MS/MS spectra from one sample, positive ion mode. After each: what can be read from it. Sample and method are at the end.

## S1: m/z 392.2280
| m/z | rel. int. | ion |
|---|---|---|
| 149.0231 | 100 | C8H5O3+ |
| 88.1120 | 99 | C5H14N+ |
| 113.0594 | 75 | C6H9O2+ |
| 97.0645 | 56 | C6H9O+ |
| 199.1793 | 51 |  |
| 99.0441 | 48 | C5H7O2+ |
| 111.0446 | 46 | C6H7O2+ |
| 150.0264 | 43 |  |
| 113.1107 | 43 |  |
| 101.0592 | 42 | C5H9O2+ |
| 123.0802 | 40 | C8H11O+ |
| 127.8742 | 38 |  |
| 209.2218 | 38 |  |
| 193.8365 | 37 |  |
-> Tentative composition C18H34NO8+. This scan alone may not settle the call. The spectrum may be mixed. Elutes at 2.0 min. CE 30.

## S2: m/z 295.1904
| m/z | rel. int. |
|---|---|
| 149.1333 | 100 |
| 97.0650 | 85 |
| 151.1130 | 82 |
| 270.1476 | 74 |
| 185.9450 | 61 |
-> Ion formula C17H27O4+; adduct and structure open. This scan alone may not settle the call. The spectrum may be mixed. Elutes at 2.0 min. CE 30.

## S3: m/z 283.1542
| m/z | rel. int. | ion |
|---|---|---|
| 104.9920 | 100 |  |
| 123.0806 | 63 | C8H11O+ |
| 109.1011 | 56 | C8H13+ |
| 165.1656 | 53 |  |
| 111.0799 | 47 | C7H11O+ |
| 97.0647 | 41 | C6H9O+ |
-> Ion formula C15H23O5+; adduct and structure open. This scan alone may not settle the call. The spectrum may be mixed. Elutes at 2.0 min. CE 30.

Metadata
Species: Caenorhabditis elegans
Instrument: Thermo Orbitrap ID-X Tribrid
Method: positive mode lipidomics, C18
Time: day 1 adult
Material: whole worms (day 1 adults)
Medium: NGM plates with OP50, 51 mM NaCl
Genotype: wild type
This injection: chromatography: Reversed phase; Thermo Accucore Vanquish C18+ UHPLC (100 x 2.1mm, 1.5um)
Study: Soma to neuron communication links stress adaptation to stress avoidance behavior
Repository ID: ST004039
